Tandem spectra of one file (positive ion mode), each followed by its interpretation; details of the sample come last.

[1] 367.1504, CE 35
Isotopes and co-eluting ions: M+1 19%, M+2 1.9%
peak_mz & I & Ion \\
350.1233 & 12 & C17H20NO7+ \\
333.1172 & 5 &  \\
332.1130 & 27 & C17H18NO6+ \\
331.1295 & 5 & C17H19N2O5+ \\
314.1028 & 9 & C17H16NO5+ \\
296.0919 & 5 & C17H14NO4+ \\
294.1344 & 6 & C15H20NO5+ \\
284.0926 & 8 & C16H14NO4+ \\
276.1241 & 6 & C15H18NO4+ \\
271.1081 & 5 & C15H15N2O3+ \\
258.1129 & 19 & C15H16NO3+ \\
254.0816 & 10 & C15H12NO3+ \\
247.1077 & 17 & C13H15N2O3+ \\
240.1019 & 5 & C15H14NO2+ \\
231.0849 & 14 &  \\
230.0815 & 100 & C13H12NO3+ \\
229.0974 & 38 & C13H13N2O2+ \\
228.0659 & 9 &  \\
212.0715 & 7 &  \\
205.0975 & 5 & C11H13N2O2+ \\
202.0865 & 31 & C12H12NO2+ \\
189.0743 & 5 &  \\
188.0708 & 30 & C11H10NO2+ \\
184.0760 & 14 & C12H10NO+ \\
182.0603 & 6 & C12H8NO+ \\
170.0602 & 9 & C11H8NO+ \\
168.0809 & 7 & C12H10N+ \\
156.0809 & 24 & C11H10N+ \\
144.0809 & 30 & C10H10N+ \\
132.0810 & 5 & C9H10N+ \\
130.0654 & 10 & C9H8N+ \\
85.0285 & 4 & C4H5O2+ \\
Which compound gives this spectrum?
[M+H]+ of C17H22N2O7; probably 1-beta-D-Glucopyranosyl-L-tryptophan, NC(Cc1cn(C2OC(CO)C(O)C(O)C2O)c2ccccc12)C(=O)O or a near isomer. Elutes at 3.0 min.
Ranked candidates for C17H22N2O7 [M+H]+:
Tryptophan 2-C-mannoside, NC(Cc1c(C2OC(CO)C(O)C(O)C2O)[nH]c2ccccc12)C(=O)O: 0.30
O=C(O)C1Cc2c([nH]c3ccccc23)C(C(O)C(O)C(O)C(O)CO)N1: 0.12
1-beta-D-Glucopyranosyl-L-tryptophan, NC(Cc1cn(C2OC(CO)C(O)C(O)C2O)c2ccccc12)C(=O)O: 0.10
something else: 0.48

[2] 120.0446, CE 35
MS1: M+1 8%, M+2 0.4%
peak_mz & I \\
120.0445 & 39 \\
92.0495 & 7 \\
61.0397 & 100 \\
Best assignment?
Composition C7H6NO+; not identified further. Possibly formed in the source. Some main peaks are unassigned, so the spectrum may be mixed. Elutes at 3.0 min.

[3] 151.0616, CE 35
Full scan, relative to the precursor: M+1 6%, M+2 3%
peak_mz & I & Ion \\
151.0616 & 100 & C6H7N4O+ precursor \\
110.0598 & 1 &  \\
110.0351 & 2 & C4H4N3O+ \\
95.0128 & 1 &  \\
94.0402 & 1 & C4H4N3+ \\
Best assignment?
Best ion formula, uncertain: C6H7N4O+. Elutes at 3.1 min.

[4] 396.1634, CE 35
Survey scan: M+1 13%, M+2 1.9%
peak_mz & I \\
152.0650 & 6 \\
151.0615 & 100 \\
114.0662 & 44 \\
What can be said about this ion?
By mass alone: 151.0615 C6H7N4O+, 114.0662 C4H8N3O+. Formula candidates: C15H22N7O6+ 0.15. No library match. Elutes at 3.1 min.

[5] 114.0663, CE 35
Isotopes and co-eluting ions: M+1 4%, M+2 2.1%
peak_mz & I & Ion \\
114.0663 & 100 & C4H8N3O+ precursor \\
86.0714 & 7 & C3H8N3+ \\
44.0495 & 12 & C2H6N+ \\
Annotation?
Likely Creatinine, CN1CC(=O)NC1=N (C4H7N3O, [M+H]+). Elutes at 3.2 min.
Ranked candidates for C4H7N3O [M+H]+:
Creatinine, CN1CC(=O)NC1=N: 0.85
something else: 0.15

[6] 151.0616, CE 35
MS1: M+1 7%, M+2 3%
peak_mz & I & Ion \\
151.0616 & 100 & C6H7N4O+ precursor \\
110.0603 & 1 &  \\
110.0350 & 3 & C4H4N3O+ \\
What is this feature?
Composition C6H7N4O+; not identified further. Elutes at 3.1 min.

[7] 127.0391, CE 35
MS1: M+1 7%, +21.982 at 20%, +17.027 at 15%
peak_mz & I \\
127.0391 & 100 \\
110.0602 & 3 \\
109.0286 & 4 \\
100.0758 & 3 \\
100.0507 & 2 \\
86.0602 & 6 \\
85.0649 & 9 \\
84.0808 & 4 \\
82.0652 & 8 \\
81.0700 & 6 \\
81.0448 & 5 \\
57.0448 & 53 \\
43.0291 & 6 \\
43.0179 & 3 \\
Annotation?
Best ion formula, uncertain: C6H7O3+. Elutes at 3.2 min.

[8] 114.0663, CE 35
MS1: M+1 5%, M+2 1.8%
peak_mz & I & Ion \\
114.0662 & 100 & C4H8N3O+ precursor \\
86.0714 & 6 & C3H8N3+ \\
44.0495 & 11 & C2H6N+ \\
Which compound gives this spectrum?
Likely Creatinine, CN1CC(=O)NC1=N (C4H7N3O, [M+H]+). Elutes at 3.1 min.
Ranked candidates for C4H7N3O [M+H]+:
Creatinine, CN1CC(=O)NC1=N: 0.85
something else: 0.15

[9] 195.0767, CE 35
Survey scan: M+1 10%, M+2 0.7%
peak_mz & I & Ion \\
121.0479 & 8 &  \\
120.0445 & 100 & C7H6NO+ (*C(=O)c1ccc(N)cc1) \\
What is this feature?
C9H10N2O3, seen as [M+H]+; assigned to 4-Aminohippuric acid, Nc1ccc(C(=O)NCC(=O)O)cc1. Elutes at 3.0 min.
Ranked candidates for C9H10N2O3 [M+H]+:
4-Aminohippuric acid, Nc1ccc(C(=O)NCC(=O)O)cc1: 0.94
something else: 0.06

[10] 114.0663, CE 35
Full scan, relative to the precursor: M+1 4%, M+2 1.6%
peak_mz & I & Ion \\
114.0663 & 100 & C4H8N3O+ precursor \\
86.0714 & 7 & C3H8N3+ \\
44.0495 & 12 & C2H6N+ \\
Identity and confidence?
Likely Creatinine, CN1CC(=O)NC1=N (C4H7N3O, [M+H]+). Elutes at 3.0 min.
Ranked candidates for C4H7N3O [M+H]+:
Creatinine, CN1CC(=O)NC1=N: 0.85
something else: 0.15

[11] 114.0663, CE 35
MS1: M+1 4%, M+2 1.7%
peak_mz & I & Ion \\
114.0662 & 100 & C4H8N3O+ precursor \\
86.0713 & 7 & C3H8N3+ \\
44.0495 & 12 & C2H6N+ \\
What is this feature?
Likely Creatinine, CN1CC(=O)NC1=N (C4H7N3O, [M+H]+). Elutes at 3.1 min.
Ranked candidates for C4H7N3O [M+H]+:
Creatinine, CN1CC(=O)NC1=N: 0.85
something else: 0.15

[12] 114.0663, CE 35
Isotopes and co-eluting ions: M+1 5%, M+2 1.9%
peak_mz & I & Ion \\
114.0663 & 100 & C4H8N3O+ precursor \\
86.0714 & 6 & C3H8N3+ \\
44.0495 & 12 & C2H6N+ \\
Identity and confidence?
Likely Creatinine, CN1CC(=O)NC1=N (C4H7N3O, [M+H]+). Elutes at 3.0 min.
Ranked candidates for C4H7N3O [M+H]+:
Creatinine, CN1CC(=O)NC1=N: 0.85
something else: 0.15

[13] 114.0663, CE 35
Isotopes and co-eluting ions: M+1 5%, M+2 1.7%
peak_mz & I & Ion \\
114.0662 & 100 & C4H8N3O+ precursor \\
86.0713 & 6 & C3H8N3+ \\
44.0495 & 13 & C2H6N+ \\
Annotation?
Likely Creatinine, CN1CC(=O)NC1=N (C4H7N3O, [M+H]+). Elutes at 3.1 min.
Ranked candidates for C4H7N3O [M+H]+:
Creatinine, CN1CC(=O)NC1=N: 0.85
something else: 0.15

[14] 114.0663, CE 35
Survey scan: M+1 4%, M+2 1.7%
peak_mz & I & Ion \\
114.0663 & 100 & C4H8N3O+ precursor \\
86.0714 & 6 & C3H8N3+ \\
44.0495 & 12 & C2H6N+ \\
What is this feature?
Likely Creatinine, CN1CC(=O)NC1=N (C4H7N3O, [M+H]+). Elutes at 3.0 min.
Ranked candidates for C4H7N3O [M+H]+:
Creatinine, CN1CC(=O)NC1=N: 0.85
something else: 0.15

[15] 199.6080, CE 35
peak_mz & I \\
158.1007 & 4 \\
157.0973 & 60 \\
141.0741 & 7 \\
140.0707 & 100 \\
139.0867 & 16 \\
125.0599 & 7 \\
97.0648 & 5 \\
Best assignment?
No formula scored well. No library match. Elutes at 3.1 min.

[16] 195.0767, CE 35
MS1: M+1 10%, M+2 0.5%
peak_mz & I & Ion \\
121.0478 & 8 &  \\
120.0445 & 100 & C7H6NO+ (*C(=O)c1ccc(N)cc1) \\
Best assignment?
C9H10N2O3, seen as [M+H]+; assigned to 4-Aminohippuric acid, Nc1ccc(C(=O)NCC(=O)O)cc1. Elutes at 3.0 min.
Ranked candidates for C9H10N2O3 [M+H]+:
4-Aminohippuric acid, Nc1ccc(C(=O)NCC(=O)O)cc1: 0.94
something else: 0.06

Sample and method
Instrument: Thermo Orbitrap Exploris 480
Preparation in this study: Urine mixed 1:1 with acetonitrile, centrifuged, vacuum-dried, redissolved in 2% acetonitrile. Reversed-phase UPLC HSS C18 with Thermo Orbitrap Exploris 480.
Sample metadata: run type: pooled QC; material: Urine; chromatography: Reversed phase; ACQUITY UPLC HSS C18 (100 x 2.1mm,1.8um); sample source: Solvent Mixture
Study: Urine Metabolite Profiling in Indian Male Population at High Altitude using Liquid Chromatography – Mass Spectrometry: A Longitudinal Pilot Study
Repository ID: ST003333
